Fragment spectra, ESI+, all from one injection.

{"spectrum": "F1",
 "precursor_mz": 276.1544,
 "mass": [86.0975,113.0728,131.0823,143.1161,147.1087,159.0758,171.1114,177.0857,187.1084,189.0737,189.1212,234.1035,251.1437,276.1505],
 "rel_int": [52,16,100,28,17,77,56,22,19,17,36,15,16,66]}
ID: Formula candidates: C11H22N3O5+, score 0.11. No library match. RT 0.9 min.

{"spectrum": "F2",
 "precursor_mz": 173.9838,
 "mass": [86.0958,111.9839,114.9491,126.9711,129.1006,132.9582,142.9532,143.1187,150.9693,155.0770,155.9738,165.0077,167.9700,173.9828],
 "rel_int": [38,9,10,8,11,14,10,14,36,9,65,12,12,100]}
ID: Neutral losses: H2O to 155.9738. No confident formula. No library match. RT 0.9 min.

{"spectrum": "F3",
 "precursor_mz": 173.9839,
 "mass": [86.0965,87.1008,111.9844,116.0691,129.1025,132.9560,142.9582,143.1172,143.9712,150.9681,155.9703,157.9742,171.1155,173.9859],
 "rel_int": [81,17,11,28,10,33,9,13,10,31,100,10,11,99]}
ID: Best ion formula, uncertain: C5H4NO4S+. This scan alone may not settle the call. Some main peaks are unassigned, so the spectrum may be mixed. RT 0.9 min.

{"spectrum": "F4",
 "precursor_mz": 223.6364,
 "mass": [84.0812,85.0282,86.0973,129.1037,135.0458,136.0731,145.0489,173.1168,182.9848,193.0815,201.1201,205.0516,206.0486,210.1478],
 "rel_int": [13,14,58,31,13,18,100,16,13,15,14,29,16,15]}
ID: No confident formula. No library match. RT 0.9 min.

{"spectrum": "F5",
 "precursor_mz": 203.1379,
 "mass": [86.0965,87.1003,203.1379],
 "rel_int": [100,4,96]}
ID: C9H19N2O3+; most likely C9H18N2O3 as [M+H]+. No structure assigned. This scan alone may not settle the call. Confidence 0.91. RT 0.9 min.
Peaks: 203.1379 C9H19N2O3+ (precursor) | 86.0965 C5H12N+ (C4H7NO3 lost)

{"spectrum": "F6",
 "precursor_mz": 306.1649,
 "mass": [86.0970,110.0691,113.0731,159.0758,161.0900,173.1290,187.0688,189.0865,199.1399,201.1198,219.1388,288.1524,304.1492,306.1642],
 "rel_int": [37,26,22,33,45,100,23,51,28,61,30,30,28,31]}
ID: Best ion formula, uncertain: C12H24N3O6+. RT 0.9 min.

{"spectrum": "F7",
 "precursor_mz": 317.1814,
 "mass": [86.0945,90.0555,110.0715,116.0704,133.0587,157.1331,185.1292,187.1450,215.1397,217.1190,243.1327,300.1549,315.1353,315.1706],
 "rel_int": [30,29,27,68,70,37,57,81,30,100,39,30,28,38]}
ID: Best ion formula, uncertain: C13H25N4O5+. This scan alone may not settle the call. Confidence 0.56. RT 1.0 min.
Chance of each structure for C13H24N4O5 [M+H]+: Gly-Leu-Gln, CC(C)CC(NC(=O)CN)C(=O)NC(CCC(N)=O)C(=O)O (0.08) | Leu-Gly-Gln, CC(C)CC(N)C(=O)NCC(=O)NC(CCC(N)=O)C(=O)O (0.07) | Gly-Ile-Gln, CCC(C)C(NC(=O)CN)C(=O)NC(CCC(N)=O)C(=O)O (0.03) | Ile-Gly-Gln, CCC(C)C(N)C(=O)NCC(=O)NC(CCC(N)=O)C(=O)O (0.03) | other (0.79)
Peaks: 300.1549 C13H22N3O5+ (NH3 lost) | 243.1327 C11H19N2O4+ (C2H6N2O lost) | 217.1190 C9H17N2O4+ (C4H8N2O lost) | 215.1397 C10H19N2O3+ (C3H6N2O2 lost) | 187.1450 C9H19N2O2+ (C4H6N2O3 lost) | 185.1292 C9H17N2O2+ (C4H8N2O3 lost) | 157.1331 C8H17N2O+ (C5H8N2O4 lost) | 116.0704 C5H10NO2+ | 110.0715 C5H8N3+ | 90.0555 C3H8NO2+

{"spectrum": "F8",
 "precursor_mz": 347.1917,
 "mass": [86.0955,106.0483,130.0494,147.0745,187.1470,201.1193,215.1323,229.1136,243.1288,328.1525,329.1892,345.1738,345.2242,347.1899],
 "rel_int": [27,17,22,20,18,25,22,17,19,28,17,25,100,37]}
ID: Best ion formula, uncertain: C14H27N4O6+. This scan alone may not settle the call. RT 0.9 min.

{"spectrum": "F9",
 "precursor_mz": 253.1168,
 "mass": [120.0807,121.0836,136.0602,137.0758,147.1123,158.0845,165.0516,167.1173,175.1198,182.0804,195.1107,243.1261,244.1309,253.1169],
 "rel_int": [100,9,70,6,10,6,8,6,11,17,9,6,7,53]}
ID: Best ion formula, uncertain: C12H17N2O4+. Confidence 0.58. RT 1.0 min.
Chance of each structure for C12H16N2O4 [M+H]+: H-Phe-Ser-OH, NC(Cc1ccccc1)C(=O)NC(CO)C(=O)O (0.14) | other (0.86)
Peaks: 253.1169 C12H17N2O4+ (precursor) | 182.0804 C9H12NO3+ (C3H5NO lost) | 167.1173 C9H15N2O+ (C3H2O3 lost) | 136.0602 C4H10NO4+ (C8H7N lost) | 120.0807 C8H10N+ (C4H7NO4 lost)

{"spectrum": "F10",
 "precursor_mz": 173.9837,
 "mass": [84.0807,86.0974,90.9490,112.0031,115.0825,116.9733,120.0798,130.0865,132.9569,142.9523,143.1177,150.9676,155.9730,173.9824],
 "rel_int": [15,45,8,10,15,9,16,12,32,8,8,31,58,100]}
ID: Neutral losses: H2O to 155.9730. Low-mass fragments fit 112.0031 C4H2NO3+. No confident formula. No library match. RT 1.0 min.

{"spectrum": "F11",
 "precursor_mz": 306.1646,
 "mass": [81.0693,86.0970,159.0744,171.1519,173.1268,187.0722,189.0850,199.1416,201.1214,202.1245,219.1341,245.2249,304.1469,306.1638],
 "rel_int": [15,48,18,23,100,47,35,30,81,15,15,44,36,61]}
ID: Best ion formula, uncertain: C12H24N3O6+. Confidence 0.73. RT 0.9 min.
Chance of each structure for C12H23N3O6 [M+H]+: Ser-Leu-Ser, CC(C)CC(NC(=O)C(N)CO)C(=O)NC(CO)C(=O)O (0.15) | Thr-Val-Ser, CC(C)C(NC(=O)C(N)C(C)O)C(=O)NC(CO)C(=O)O (0.11) | Ser-Ile-Ser, CCC(C)C(NC(=O)C(N)CO)C(=O)NC(CO)C(=O)O (0.09) | Leu-Ser-Ser, CC(C)CC(N)C(=O)NC(CO)C(=O)NC(CO)C(=O)O (0.08) | other (0.57)
Peaks: 306.1638 C12H24N3O6+ (precursor) | 219.1341 C9H19N2O4+ (C3H5NO2 lost) | 201.1214 C9H17N2O3+ (C3H7NO3 lost) | 187.0722 C7H11N2O4+ (C5H13NO2 lost) | 173.1268 C8H17N2O2+ (C4H7NO4 lost) | 86.0970 C5H12N+ | 81.0693 C6H9+

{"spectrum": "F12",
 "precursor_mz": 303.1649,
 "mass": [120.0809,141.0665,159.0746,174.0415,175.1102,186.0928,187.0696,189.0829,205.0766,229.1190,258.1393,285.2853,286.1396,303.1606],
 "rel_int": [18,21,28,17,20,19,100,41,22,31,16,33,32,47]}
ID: Neutral losses: NH3 to 286.1396. Low-mass fragments fit 120.0809 C8H10N+. No confident formula. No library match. RT 1.0 min.

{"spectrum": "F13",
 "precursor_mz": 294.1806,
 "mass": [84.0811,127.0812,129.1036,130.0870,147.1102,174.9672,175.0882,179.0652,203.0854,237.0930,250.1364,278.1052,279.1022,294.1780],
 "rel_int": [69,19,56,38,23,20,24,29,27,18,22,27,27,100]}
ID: Best ion formula, uncertain: C15H24N3O3+. Some main peaks are unassigned, so the spectrum may be mixed. RT 1.0 min.

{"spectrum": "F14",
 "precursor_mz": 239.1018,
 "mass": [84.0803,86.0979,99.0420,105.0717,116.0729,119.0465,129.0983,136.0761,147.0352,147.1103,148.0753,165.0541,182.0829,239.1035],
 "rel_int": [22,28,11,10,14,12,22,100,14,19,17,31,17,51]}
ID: Tentatively Gly-Tyr, NCC(=O)NC(Cc1ccc(O)cc1)C(=O)O or a related isomer (C11H14N2O4, [M+H]+). Class: Carboxylic acids and derivatives. Confidence 0.56. RT 0.9 min.
Chance of each structure for C11H14N2O4 [M+H]+: Gly-Tyr, NCC(=O)NC(Cc1ccc(O)cc1)C(=O)O (0.56) | other (0.44)
Peaks: 239.1035 C11H15N2O4+ (precursor) | 165.0541 C9H9O3+ (C2H6N2O lost) | 148.0753 C9H10NO+ (C2H5NO3 lost) | 136.0761 C8H10NO+ (C3H5NO3 lost) | 84.0803 C5H10N+ (C6H5NO4 lost)

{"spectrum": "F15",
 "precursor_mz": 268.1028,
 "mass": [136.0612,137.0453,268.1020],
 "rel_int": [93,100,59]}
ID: [M+H]+ of C10H13N5O4, probably Adenosine, Nc1ncnc2c1ncn2C1OC(CO)C(O)C1O. Confidence 0.81. RT 1.0 min.
Chance of each structure for C10H13N5O4 [M+H]+: Adenosine, Nc1ncnc2c1ncn2C1OC(CO)C(O)C1O (0.81) | other (0.19)
Peaks: 268.1020 C10H14N5O4+ (precursor) | 137.0453 C5H5N4O+ (C5H9NO3 lost) | 136.0612 C5H6N5+ protonated adenine

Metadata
Organism: Mus musculus
Mass spectrometer: maXis
Sample: method: reverse phase C18, ESI positive, maXis Impact HD; genotype: wild type; time: 11 months; material: feces; strain: C57Bl/6; treatment: high-fat diet; antibiotics: none; health: NASH, obesity, HCC; extract: ethanol-water (9:1)
Project: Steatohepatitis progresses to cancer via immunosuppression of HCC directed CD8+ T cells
